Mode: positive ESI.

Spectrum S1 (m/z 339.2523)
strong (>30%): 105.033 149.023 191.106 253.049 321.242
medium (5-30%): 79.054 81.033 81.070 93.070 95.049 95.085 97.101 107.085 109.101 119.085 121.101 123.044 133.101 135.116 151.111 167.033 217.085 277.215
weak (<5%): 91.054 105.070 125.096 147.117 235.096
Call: Losses from the precursor: H2O to 321.242. A weak lead: FA 18:3;O ester of ethylene glycol, C20H34O4, [M+H]+. It comes off at 369 s.

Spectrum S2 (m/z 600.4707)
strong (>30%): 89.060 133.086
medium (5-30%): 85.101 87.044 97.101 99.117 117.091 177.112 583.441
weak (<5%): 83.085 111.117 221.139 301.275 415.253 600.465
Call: By mass alone: 133.086 C6H13O3+, 97.101 C7H13+, 89.060 C4H9O2+, 87.044 C4H7O2+, 85.101 C6H13+. Commonly read as 133.086 (polyethylene glycol unit), 89.060 (polyethylene glycol unit), though other structures fit. No formula scored well. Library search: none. It comes off at 371 s.

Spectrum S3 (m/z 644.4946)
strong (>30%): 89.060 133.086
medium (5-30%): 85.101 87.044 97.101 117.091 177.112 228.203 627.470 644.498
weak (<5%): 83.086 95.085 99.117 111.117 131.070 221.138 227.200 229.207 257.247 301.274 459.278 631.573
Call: Tentatively CCCCCCCCCCCCOCCOCCOCCOCCOCCOCCOCCOCCOCCOCCO or a related isomer (C32H66O11, [M+NH4]+). Class: Organooxygen compounds. It comes off at 372 s.
Ranked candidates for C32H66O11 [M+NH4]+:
CCCCCCCCCCCCOCCOCCOCCOCCOCCOCCOCCOCCOCCOCCO 0.66
CC(C)CC(C)CC(CC(C)C)OCCOCCOCCOCCOCCOCCOCCOCCOCCOCCO 0.03
not listed 0.31

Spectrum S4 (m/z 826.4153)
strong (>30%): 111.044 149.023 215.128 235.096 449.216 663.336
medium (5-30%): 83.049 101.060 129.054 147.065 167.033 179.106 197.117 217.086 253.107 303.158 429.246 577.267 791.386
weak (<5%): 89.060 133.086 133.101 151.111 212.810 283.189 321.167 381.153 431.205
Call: By mass alone: 129.054 C6H9O3+, 111.044 C6H7O2+, 101.060 C5H9O2+, 83.049 C5H7O+. No formula scored well. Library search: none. It comes off at 373 s.

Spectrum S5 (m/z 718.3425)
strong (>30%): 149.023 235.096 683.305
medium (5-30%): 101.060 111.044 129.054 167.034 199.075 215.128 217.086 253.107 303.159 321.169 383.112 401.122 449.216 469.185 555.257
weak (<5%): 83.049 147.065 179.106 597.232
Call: Losses from the precursor: H2O + NH3 to 683.305. Likely formula C37H48O13 ([M+NH4]+, ion C37H52NO13+). It comes off at 375 s.

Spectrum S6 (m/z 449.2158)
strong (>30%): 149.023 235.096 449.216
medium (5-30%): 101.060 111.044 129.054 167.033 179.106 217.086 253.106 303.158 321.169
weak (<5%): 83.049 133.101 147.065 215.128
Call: Tentative composition C24H33O8+. It comes off at 377 s.

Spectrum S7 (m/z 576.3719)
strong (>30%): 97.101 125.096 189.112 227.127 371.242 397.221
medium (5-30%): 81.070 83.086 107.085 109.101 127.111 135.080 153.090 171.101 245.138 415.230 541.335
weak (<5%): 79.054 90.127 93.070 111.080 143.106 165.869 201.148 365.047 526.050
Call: Losses from the precursor: H2O + NH3 to 541.335. Tentative composition C29H54NO10+. It comes off at 379 s.

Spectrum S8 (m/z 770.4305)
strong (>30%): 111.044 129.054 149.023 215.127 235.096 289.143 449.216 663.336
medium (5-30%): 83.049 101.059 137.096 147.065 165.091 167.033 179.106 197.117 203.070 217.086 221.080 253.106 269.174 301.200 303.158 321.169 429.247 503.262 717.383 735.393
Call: By mass alone: 147.065 C6H11O4+, 137.096 C9H13O+, 129.054 C6H9O3+, 111.044 C6H7O2+, 101.059 C5H9O2+. No formula scored well. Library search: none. It comes off at 380 s.

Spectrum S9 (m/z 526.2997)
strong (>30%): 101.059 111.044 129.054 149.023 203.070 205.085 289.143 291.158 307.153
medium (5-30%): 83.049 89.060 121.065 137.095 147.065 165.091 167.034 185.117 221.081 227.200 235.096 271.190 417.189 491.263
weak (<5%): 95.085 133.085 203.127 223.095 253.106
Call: Losses from the precursor: H2O + NH3 to 491.263. By mass alone: 147.065 C6H11O4+, 129.054 C6H9O3+, 111.044 C6H7O2+, 101.059 C5H9O2+, 83.049 C5H7O+. Formula candidates: C27H44NO9+ (97% of fragment height). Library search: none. It comes off at 380 s.

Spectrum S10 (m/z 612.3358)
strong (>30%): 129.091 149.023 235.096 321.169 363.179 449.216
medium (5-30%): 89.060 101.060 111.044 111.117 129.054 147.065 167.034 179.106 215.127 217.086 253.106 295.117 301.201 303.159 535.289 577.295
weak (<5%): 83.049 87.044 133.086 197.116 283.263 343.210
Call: By mass alone: 129.091 C7H13O2+, 129.054 C6H9O3+, 111.044 C6H7O2+, 101.060 C5H9O2+, 89.060 C4H9O2+. Formula candidates: C31H50NO11+ (97% of fragment height). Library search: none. It comes off at 381 s.

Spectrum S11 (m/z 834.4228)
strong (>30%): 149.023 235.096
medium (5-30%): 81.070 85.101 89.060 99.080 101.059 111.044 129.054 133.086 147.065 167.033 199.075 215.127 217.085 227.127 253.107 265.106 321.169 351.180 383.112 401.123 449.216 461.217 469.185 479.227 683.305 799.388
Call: By mass alone: 129.054 C6H9O3+, 111.044 C6H7O2+, 101.059 C5H9O2+, 99.080 C6H11O+, 89.060 C4H9O2+. Commonly read as 89.060 (polyethylene glycol unit), though other structures fit. No formula scored well. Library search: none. It comes off at 381 s.

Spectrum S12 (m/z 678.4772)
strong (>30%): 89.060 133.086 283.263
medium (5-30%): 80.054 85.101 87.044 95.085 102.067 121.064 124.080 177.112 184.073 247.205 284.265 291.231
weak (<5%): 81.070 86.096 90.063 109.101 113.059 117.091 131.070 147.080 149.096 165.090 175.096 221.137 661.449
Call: Tentatively CCCCCCCCCc1ccc(OCCOCCOCCOCCOCCOCCOCCOCCOCCOCCO)cc1 or a related isomer (C35H64O11, [M+NH4]+). It comes off at 382 s.
Ranked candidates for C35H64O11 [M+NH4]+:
CCCCCCCCCc1ccc(OCCOCCOCCOCCOCCOCCOCCOCCOCCOCCO)cc1 0.17
CCCCCCC(C)(C)c1ccc(OCCOCCOCCOCCOCCOCCOCCOCCOCCOCCO)cc1 0.14
CC(C)CC(C)CC(C)c1ccc(OCCOCCOCCOCCOCCOCCOCCOCCOCCOCCO)cc1 0.06
not listed 0.63

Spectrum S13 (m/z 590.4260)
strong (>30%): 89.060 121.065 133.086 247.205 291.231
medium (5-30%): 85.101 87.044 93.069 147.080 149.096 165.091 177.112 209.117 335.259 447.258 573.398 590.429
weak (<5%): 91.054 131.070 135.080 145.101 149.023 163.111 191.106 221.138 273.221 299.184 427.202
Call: Losses from the precursor: NH3 to 573.398. Tentatively CCCCCCCCCc1ccc(OCCOCCOCCOCCOCCOCCOCCOCCO)cc1 or a related isomer (C31H56O9, [M+NH4]+). Class: Phenol ethers. It comes off at 382 s.
Ranked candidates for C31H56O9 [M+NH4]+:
CCCCCCCCCc1ccc(OCCOCCOCCOCCOCCOCCOCCOCCO)cc1 0.30
CCCCCCC(C)(C)c1ccc(OCCOCCOCCOCCOCCOCCOCCOCCO)cc1 0.20
not listed 0.50

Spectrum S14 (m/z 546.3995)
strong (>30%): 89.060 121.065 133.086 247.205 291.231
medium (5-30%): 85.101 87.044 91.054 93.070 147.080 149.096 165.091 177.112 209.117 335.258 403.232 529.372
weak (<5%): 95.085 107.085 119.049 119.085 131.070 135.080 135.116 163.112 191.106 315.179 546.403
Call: Losses from the precursor: NH3 to 529.372. Tentatively CCCCCCCCCc1ccc(OCCOCCOCCOCCOCCOCCOCCO)cc1 or a related isomer (C29H52O8, [M+NH4]+). Class: Benzene and substituted derivatives. It comes off at 384 s.
Ranked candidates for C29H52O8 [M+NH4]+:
CCCCCCCCCc1ccc(OCCOCCOCCOCCOCCOCCOCCO)cc1 0.22
CCCCCCC(C)(C)c1ccc(OCCOCCOCCOCCOCCOCCOCCO)cc1 0.18
not listed 0.60

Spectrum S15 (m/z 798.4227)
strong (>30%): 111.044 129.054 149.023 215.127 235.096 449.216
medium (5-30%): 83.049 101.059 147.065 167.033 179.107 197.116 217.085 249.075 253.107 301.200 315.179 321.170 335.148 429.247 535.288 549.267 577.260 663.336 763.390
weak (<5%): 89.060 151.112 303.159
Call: By mass alone: 129.054 C6H9O3+, 111.044 C6H7O2+, 101.059 C5H9O2+, 83.049 C5H7O+. No formula scored well. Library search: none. It comes off at 386 s.

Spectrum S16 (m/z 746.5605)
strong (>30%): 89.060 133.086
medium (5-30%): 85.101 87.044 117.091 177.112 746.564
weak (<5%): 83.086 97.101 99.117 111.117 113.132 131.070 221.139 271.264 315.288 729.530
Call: Tentatively CCCCCCCCCCCCCOCCOCCOCCOCCOCCOCCOCCOCCOCCOCCOCCOCCO or a related isomer (C37H76O13, [M+NH4]+). It comes off at 388 s.
Ranked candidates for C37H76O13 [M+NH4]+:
CCCCCCCCCCCCCOCCOCCOCCOCCOCCOCCOCCOCCOCCOCCOCCOCCO 0.37
CC(C)CCCCCCCCCCOCCOCCOCCOCCOCCOCCOCCOCCOCCOCCOCCOCCO 0.04
not listed 0.59

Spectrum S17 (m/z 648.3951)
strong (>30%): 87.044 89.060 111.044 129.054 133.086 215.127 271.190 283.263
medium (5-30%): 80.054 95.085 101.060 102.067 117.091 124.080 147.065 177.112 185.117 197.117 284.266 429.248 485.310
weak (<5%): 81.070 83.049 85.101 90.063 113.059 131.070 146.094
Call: By mass alone: 133.086 C6H13O3+, 129.054 C6H9O3+, 111.044 C6H7O2+, 89.060 C4H9O2+, 87.044 C4H7O2+. Commonly read as 133.086 (polyethylene glycol unit), 89.060 (polyethylene glycol unit), though other structures fit. Formula candidates: C32H58NO12+ (89% of fragment height). If right, neutral C32H54O12, [M+NH4]+. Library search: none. It comes off at 389 s.

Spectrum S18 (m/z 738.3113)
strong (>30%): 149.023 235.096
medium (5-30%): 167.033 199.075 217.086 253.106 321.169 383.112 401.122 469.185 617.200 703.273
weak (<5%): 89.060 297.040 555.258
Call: Losses from the precursor: H2O + NH3 to 703.273. Formula candidates: C39H48NO13+ (95% of fragment height). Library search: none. It comes off at 389 s.

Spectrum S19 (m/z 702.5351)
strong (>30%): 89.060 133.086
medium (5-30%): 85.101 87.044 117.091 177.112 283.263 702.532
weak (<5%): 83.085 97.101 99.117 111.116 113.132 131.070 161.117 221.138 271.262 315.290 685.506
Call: Likely formula C35H72O12 ([M+NH4]+, ion C35H76NO12+). Class: Organooxygen compounds. It comes off at 391 s.
Ranked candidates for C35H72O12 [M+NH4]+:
CCCCCCCCCCCCCOCCOCCOCCOCCOCCOCCOCCOCCOCCOCCOCCO 0.47
CC(C)CCCCCCCCCCOCCOCCOCCOCCOCCOCCOCCOCCOCCOCCOCCO 0.04
not listed 0.49

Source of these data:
Source given for the study: Homo sapiens
MS platform: Q Exactive
Study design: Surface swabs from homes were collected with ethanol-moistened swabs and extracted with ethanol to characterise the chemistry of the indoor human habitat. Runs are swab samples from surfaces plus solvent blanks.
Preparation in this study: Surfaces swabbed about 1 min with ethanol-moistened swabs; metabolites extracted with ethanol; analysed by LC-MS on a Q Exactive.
Extract: ethanol
Setting: house
Material: surface swab
Dataset: Homechem LCMS data
Accession: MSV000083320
